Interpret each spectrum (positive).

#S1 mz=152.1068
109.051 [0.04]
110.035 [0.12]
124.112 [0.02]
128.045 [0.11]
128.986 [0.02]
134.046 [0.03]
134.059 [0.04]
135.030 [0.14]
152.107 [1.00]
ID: Best ion formula, uncertain: C9H14NO+. A better scan would help confirm this. Eluted at 29 s.

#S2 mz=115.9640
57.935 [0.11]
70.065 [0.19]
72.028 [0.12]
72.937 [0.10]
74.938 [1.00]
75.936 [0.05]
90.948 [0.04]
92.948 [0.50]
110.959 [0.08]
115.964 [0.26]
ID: Probably not a sample metabolite as such: nickel adduct ion, NiC2H4NO+. (p = 0.77). Eluted at 14 s.

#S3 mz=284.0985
70.065 [0.04] [C4H8N+]
140.068 [0.27] [C5H8N4O+•]
141.071 [0.17]
152.057 [1.00] [C5H6N5O+ loss of C5H8O4]
166.084 [0.40]
167.087 [0.38]
ID: [M+H]+ of C10H13N5O5; best candidate, uncertain: Guanosine, Nc1nc2c(ncn2C2OC(CO)C(O)C2O)c(=O)[nH]1. Class: Purine nucleosides. A better scan would help confirm this. (p = 0.62). Eluted at 24 s.
Chance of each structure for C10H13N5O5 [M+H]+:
  Guanosine, Nc1nc2c(ncn2C2OC(CO)C(O)C2O)c(=O)[nH]1, p=0.62
  none of these, p=0.38

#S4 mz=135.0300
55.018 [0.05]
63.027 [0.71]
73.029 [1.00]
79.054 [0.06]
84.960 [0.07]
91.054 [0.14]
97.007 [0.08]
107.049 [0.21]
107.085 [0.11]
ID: Best ion formula, uncertain: C5H3N4O+. Another ion of the same compound would help confirm this. Eluted at 24 s.

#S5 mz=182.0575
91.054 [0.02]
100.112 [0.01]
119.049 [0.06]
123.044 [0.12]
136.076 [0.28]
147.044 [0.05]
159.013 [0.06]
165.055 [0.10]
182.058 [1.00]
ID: The ion is C10H9NNaO+. Another ion of the same compound would help confirm this. Eluted at 20 s.

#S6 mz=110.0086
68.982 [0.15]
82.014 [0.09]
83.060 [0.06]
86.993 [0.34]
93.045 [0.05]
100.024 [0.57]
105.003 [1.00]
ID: Probably not a sample metabolite as such: magnesium adduct ion, MgC3H4NO2+. (p = 0.96). Eluted at 15 s.

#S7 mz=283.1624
140.068 [0.52] [C5H11NNaO2+ loss of C7H13NO2]
166.084 [1.00] [C7H13NNaO2+ loss of C5H11NO2]
283.163 [0.12] [C12H24N2NaO4+ (precursor)]
ID: Best ion formula, uncertain: C12H24N2NaO4+. Another ion of the same compound would help confirm this. (p = 0.86). Eluted at 20 s.

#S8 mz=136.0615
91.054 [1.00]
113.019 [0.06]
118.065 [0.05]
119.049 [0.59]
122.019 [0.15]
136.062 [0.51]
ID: The ion is C5H6N5+. Much of the strong signal is not assigned to this ion. Eluted at 22 s.

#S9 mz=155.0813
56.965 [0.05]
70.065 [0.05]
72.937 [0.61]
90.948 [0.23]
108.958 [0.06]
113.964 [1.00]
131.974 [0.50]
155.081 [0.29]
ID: Reads as inorganic or metal-containing ion. (p = 0.80). Eluted at 28 s.

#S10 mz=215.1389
70.065 [0.28] [C4H8N+ loss of C6H11NO3]
72.081 [0.57] [C4H10N+ loss of C6H9NO3]
84.960 [0.10]
116.070 [1.00] [C5H10NO2+ loss of C5H9NO]
158.927 [0.06]
176.938 [0.04]
215.141 [0.16] [C10H19N2O3+ (precursor)]
ID: [M+H]+ of C10H18N2O3; probably Valylproline, CC(C)C(N)C(=O)N1CCCC1C(=O)O or a near isomer. Class: Carboxylic acids and derivatives. (p = 0.75). Eluted at 26 s.
Chance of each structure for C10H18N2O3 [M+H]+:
  Valylproline, CC(C)C(N)C(=O)N1CCCC1C(=O)O, p=0.75
  none of these, p=0.25

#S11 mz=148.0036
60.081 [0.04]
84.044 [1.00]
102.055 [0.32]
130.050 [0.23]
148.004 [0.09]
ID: The ion is C2H7NNaO3S+. Another ion of the same compound would help confirm this. Much of the strong signal is not assigned to this ion. Eluted at 19 s.

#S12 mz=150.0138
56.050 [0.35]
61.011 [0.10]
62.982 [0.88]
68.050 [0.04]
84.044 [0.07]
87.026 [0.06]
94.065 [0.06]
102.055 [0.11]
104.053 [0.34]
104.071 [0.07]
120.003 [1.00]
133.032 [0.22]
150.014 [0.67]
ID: Losses from the precursor: CH2O to 120.003. Eluted at 17 s.

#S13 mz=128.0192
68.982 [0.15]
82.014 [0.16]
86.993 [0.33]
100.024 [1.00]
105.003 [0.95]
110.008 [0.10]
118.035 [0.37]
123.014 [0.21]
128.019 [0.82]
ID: Probably not a sample metabolite as such: magnesium adduct ion, MgC3H6NO3+. (p = 0.73). Eluted at 15 s.

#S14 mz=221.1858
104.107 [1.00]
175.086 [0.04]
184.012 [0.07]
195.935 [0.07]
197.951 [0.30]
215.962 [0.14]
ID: Small ions: 104.107 C5H14NO+. Possible markers: 104.107 (choline). Tentative formulas, best first: C10H25N2O3+ (score 0.12, explains 29%). Eluted at 19 s.

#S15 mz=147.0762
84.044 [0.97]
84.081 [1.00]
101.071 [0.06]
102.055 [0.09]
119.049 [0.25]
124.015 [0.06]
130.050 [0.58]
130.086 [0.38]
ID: The ion is C5H11N2O3+. Eluted at 21 s.

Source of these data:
Source given for the study: environmental samples
MS platform: Q Exactive
Method: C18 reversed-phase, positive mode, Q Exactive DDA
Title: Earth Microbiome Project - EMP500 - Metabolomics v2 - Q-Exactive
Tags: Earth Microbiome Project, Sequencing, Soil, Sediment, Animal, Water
